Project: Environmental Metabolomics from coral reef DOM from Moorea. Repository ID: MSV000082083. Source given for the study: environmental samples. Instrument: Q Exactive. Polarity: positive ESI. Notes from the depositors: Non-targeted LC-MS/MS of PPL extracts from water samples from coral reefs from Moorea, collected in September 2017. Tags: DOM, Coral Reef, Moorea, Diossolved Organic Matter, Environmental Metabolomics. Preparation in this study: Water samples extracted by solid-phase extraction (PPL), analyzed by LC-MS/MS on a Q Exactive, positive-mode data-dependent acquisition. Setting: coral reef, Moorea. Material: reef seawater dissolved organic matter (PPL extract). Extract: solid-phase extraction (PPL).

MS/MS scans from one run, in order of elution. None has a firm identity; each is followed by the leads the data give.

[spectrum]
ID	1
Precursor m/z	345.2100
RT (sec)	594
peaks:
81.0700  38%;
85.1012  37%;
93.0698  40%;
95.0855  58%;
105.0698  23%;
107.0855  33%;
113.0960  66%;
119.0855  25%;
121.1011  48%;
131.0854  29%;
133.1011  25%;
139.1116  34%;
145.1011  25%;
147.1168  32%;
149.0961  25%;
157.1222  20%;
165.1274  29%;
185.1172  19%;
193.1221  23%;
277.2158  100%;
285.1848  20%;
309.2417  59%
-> Low-mass fragments fit 165.1274 C11H17O+, 157.1222 C9H17O2+, 147.1168 C11H15+, 145.1011 C11H13+, 139.1116 C9H15O+, 133.1011 C10H13+, 131.0854 C10H11+, 121.1011 C9H13+, 119.0855 C9H11+, 113.0960 C7H13O+, 107.0855 C8H11+, 105.0698 C8H9+, 95.0855 C7H11+, 93.0698 C7H9+, 85.1012 C6H13+, 81.0700 C6H9+. No confident formula. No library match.

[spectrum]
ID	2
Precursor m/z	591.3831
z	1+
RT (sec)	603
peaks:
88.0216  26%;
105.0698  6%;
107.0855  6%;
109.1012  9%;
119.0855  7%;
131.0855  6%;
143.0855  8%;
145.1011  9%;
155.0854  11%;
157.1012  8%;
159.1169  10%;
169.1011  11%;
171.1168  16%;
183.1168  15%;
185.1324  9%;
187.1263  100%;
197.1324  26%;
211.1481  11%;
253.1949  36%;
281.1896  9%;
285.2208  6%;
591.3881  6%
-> Low-mass fragments fit 171.1168 C13H15+, 169.1011 C13H13+, 159.1169 C12H15+, 157.1012 C12H13+, 155.0854 C12H11+, 145.1011 C11H13+, 143.0855 C11H11+, 131.0855 C10H11+, 119.0855 C9H11+, 109.1012 C8H13+, 107.0855 C8H11+, 105.0698 C8H9+. Ranked ion formulas (unconfirmed): C33H55N2O5S+, score 0.12. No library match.

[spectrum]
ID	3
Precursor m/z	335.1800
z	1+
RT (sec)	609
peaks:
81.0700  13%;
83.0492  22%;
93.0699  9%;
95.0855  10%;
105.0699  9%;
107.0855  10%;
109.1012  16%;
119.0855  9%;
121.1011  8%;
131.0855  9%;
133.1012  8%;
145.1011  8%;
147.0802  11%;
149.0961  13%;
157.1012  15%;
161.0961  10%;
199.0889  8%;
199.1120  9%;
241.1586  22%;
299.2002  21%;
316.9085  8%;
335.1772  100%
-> Low-mass fragments fit 157.1012 C12H13+, 149.0961 C10H13O+, 145.1011 C11H13+, 133.1012 C10H13+, 131.0855 C10H11+, 121.1011 C9H13+, 119.0855 C9H11+, 109.1012 C8H13+, 107.0855 C8H11+, 105.0699 C8H9+, 95.0855 C7H11+, 93.0699 C7H9+, 83.0492 C5H7O+, 81.0700 C6H9+. No confident formula. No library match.

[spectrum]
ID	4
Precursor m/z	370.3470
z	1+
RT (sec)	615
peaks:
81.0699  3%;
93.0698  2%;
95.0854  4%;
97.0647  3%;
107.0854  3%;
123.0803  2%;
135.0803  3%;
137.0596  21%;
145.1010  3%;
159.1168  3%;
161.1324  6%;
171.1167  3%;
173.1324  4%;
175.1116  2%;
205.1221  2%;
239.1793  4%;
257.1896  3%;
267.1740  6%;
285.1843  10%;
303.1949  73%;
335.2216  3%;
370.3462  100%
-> Low-mass fragments fit 173.1324 C13H17+, 161.1324 C12H17+. No confident formula. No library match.

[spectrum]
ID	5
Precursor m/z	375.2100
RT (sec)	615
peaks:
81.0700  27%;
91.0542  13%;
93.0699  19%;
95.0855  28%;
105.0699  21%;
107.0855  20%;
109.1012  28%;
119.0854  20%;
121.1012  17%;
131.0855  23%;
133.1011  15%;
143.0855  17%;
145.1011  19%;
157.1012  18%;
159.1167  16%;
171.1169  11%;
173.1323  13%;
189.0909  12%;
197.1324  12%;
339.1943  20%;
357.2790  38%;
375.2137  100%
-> Low-mass fragments fit 173.1323 C13H17+, 171.1169 C13H15+, 159.1167 C12H15+, 157.1012 C12H13+, 145.1011 C11H13+, 143.0855 C11H11+, 133.1011 C10H13+, 131.0855 C10H11+, 121.1012 C9H13+, 119.0854 C9H11+, 109.1012 C8H13+, 107.0855 C8H11+, 105.0699 C8H9+, 95.0855 C7H11+, 93.0699 C7H9+, 91.0542 C7H7+, 81.0700 C6H9+. Possible markers: 91.0542 (benzyl or tropylium). No confident formula. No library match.

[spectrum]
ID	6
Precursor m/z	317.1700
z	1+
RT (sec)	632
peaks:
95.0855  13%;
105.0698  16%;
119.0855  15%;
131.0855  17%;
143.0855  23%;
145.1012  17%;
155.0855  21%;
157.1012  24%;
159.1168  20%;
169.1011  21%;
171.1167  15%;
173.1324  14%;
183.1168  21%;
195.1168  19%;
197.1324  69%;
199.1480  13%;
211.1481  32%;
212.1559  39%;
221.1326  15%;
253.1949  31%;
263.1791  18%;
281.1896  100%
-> Low-mass fragments fit 173.1324 C13H17+, 171.1167 C13H15+, 169.1011 C13H13+, 159.1168 C12H15+, 157.1012 C12H13+, 155.0855 C12H11+, 145.1012 C11H13+, 143.0855 C11H11+, 131.0855 C10H11+, 119.0855 C9H11+, 105.0698 C8H9+, 95.0855 C7H11+. No confident formula. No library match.

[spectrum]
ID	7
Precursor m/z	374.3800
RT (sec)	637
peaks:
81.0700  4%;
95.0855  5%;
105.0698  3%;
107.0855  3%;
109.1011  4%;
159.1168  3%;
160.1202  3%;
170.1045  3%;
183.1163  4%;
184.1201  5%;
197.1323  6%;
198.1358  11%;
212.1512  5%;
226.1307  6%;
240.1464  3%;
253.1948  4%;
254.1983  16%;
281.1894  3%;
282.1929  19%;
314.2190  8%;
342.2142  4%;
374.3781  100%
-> Low-mass fragments fit 159.1168 C12H15+, 109.1011 C8H13+, 107.0855 C8H11+, 105.0698 C8H9+, 95.0855 C7H11+, 81.0700 C6H9+. No confident formula. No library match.

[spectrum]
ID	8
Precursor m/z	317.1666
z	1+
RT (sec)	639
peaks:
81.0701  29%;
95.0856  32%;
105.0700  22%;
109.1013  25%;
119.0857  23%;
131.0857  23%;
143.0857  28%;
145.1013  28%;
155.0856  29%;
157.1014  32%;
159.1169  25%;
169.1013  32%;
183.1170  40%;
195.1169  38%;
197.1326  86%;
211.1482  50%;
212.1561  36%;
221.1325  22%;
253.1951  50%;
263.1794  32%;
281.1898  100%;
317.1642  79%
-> Losses from the precursor: HCl to 281.1898. Low-mass fragments fit 169.1013 C13H13+, 159.1169 C12H15+, 157.1014 C12H13+, 155.0856 C12H11+, 145.1013 C11H13+, 143.0857 C11H11+, 131.0857 C10H11+, 119.0857 C9H11+, 109.1013 C8H13+, 105.0700 C8H9+, 95.0856 C7H11+, 81.0701 C6H9+. Ranked ion formulas (unconfirmed): C20H26ClO+, score 0.41. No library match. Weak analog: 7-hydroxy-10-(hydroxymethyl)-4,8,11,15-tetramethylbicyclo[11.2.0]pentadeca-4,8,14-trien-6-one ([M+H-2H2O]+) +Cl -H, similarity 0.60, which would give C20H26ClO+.

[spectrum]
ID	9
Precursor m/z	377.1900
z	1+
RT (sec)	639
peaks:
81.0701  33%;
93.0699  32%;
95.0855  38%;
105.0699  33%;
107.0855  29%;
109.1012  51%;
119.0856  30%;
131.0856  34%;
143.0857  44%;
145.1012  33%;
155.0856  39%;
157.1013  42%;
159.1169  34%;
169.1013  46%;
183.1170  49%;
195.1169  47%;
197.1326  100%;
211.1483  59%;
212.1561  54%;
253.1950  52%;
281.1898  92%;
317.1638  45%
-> Low-mass fragments fit 169.1013 C13H13+, 159.1169 C12H15+, 157.1013 C12H13+, 155.0856 C12H11+, 145.1012 C11H13+, 143.0857 C11H11+, 131.0856 C10H11+, 119.0856 C9H11+, 109.1012 C8H13+, 107.0855 C8H11+, 105.0699 C8H9+, 95.0855 C7H11+, 93.0699 C7H9+, 81.0701 C6H9+. Ranked ion formulas (unconfirmed): C20H29N2O3S+, score 0.18. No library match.

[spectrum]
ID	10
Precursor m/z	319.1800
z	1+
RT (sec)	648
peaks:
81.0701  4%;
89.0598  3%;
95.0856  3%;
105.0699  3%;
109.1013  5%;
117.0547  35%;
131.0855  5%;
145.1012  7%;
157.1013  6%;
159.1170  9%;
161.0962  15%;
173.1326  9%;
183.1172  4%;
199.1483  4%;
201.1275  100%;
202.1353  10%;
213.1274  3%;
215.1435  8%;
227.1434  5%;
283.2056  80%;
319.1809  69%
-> Low-mass fragments fit 173.1326 C13H17+, 159.1170 C12H15+, 157.1013 C12H13+, 145.1012 C11H13+, 117.0547 C5H9O3+. No confident formula. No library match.

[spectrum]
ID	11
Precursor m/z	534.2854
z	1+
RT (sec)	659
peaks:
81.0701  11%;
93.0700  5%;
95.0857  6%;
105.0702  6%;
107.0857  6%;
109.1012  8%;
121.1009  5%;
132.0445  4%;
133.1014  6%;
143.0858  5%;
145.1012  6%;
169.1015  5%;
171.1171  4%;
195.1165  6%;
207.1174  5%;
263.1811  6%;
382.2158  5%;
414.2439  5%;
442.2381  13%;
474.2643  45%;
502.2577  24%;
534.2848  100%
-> Losses from the precursor: C2H4O2 to 474.2643. Ranked ion formulas (unconfirmed): C32H40NO6+, score 0.72. Under C32H40NO6+: fragment formulas: 502.2577 C31H36NO5+, 474.2643 C30H36NO4+, 442.2381 C29H32NO3+, 414.2439 C28H32NO2+, 382.2158 C27H28NO+, 207.1174 C16H15+, 195.1165 C15H15+, 171.1171 C13H15+, 169.1015 C13H13+, 145.1012 C11H13+, 143.0858 C11H11+, 133.1014 C10H13+, 132.0445 C8H6NO+, 121.1009 C9H13+, 109.1012 C8H13+, 107.0857 C8H11+, 105.0702 C8H9+, 95.0857 C7H11+, 93.0700 C7H9+, 81.0701 C6H9+. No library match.

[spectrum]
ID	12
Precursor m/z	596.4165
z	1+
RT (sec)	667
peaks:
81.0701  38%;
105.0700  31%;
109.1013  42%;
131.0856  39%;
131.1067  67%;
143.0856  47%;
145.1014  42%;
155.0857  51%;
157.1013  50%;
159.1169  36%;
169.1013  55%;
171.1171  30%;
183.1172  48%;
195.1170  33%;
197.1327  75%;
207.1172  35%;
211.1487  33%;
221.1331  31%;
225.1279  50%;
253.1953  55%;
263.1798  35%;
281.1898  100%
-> Ranked ion formulas (unconfirmed): C33H58NO8+, score 0.71. Under C33H58NO8+: main product ions: 281.1898 C20H25O+, 263.1798 C20H23+, 253.1953 C19H25+, 225.1279 C16H17O+, 221.1331 C17H17+, 211.1487 C16H19+, 207.1172 C16H15+, 197.1327 C15H17+, 195.1170 C15H15+, 183.1172 C14H15+, 171.1171 C13H15+, 169.1013 C13H13+, 159.1169 C12H15+, 157.1013 C12H13+, 155.0857 C12H11+, 145.1014 C11H13+, 143.0856 C11H11+, 131.1067 C7H15O2+, 131.0856 C10H11+, 109.1013 C8H13+, 105.0700 C8H9+, 81.0701 C6H9+. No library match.

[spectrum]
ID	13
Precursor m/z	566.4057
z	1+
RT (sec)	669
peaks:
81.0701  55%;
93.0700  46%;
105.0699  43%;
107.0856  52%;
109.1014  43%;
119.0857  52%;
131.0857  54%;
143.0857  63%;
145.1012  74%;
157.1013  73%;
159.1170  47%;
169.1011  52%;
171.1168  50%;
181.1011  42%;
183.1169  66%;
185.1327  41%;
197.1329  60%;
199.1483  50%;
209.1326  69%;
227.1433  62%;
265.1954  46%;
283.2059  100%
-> Ranked ion formulas (unconfirmed): C32H56NO7+, score 0.86. Under C32H56NO7+: main product ions: 283.2059 C20H27O+, 265.1954 C20H25+, 227.1433 C16H19O+, 209.1326 C16H17+, 199.1483 C15H19+, 197.1329 C15H17+, 185.1327 C14H17+, 183.1169 C14H15+, 181.1011 C14H13+, 171.1168 C13H15+, 169.1011 C13H13+, 159.1170 C12H15+, 157.1013 C12H13+, 145.1012 C11H13+, 143.0857 C11H11+, 131.0857 C10H11+, 119.0857 C9H11+, 109.1014 C8H13+, 107.0856 C8H11+, 105.0699 C8H9+, 93.0700 C7H9+, 81.0701 C6H9+. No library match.

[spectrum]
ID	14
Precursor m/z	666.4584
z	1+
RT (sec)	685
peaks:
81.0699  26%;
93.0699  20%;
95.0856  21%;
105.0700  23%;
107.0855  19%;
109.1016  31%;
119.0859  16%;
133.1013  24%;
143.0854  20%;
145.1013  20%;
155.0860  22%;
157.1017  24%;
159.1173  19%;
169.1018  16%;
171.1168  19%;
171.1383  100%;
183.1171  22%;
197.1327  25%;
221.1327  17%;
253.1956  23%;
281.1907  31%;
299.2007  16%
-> Ranked ion formulas (unconfirmed): C37H64NO9+, score 0.73. Under C37H64NO9+: main product ions: 299.2007 C20H27O2+, 281.1907 C20H25O+, 253.1956 C19H25+, 221.1327 C17H17+, 197.1327 C15H17+, 183.1171 C14H15+, 171.1383 C10H19O2+, 171.1168 C13H15+, 169.1018 C13H13+, 159.1173 C12H15+, 157.1017 C12H13+, 155.0860 C12H11+, 145.1013 C11H13+, 143.0854 C11H11+, 133.1013 C10H13+, 119.0859 C9H11+, 109.1016 C8H13+, 107.0855 C8H11+, 105.0700 C8H9+, 95.0856 C7H11+, 93.0699 C7H9+, 81.0699 C6H9+. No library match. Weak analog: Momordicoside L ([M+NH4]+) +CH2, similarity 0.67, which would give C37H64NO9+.

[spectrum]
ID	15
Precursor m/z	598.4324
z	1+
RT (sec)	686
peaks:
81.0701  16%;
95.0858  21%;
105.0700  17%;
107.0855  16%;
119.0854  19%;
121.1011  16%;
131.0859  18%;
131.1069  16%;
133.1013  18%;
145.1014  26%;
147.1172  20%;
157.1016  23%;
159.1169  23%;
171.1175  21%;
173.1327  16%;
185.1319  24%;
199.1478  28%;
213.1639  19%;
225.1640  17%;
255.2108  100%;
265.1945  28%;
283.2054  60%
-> Low-mass fragments fit 173.1327 C13H17+, 171.1175 C13H15+, 159.1169 C12H15+, 157.1016 C12H13+, 147.1172 C11H15+, 145.1014 C11H13+, 133.1013 C10H13+, 131.1069 C7H15O2+, 131.0859 C10H11+, 121.1011 C9H13+, 119.0854 C9H11+, 107.0855 C8H11+, 105.0700 C8H9+, 95.0858 C7H11+, 81.0701 C6H9+. Ranked ion formulas (unconfirmed): C33H60NO8+, score 0.48. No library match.
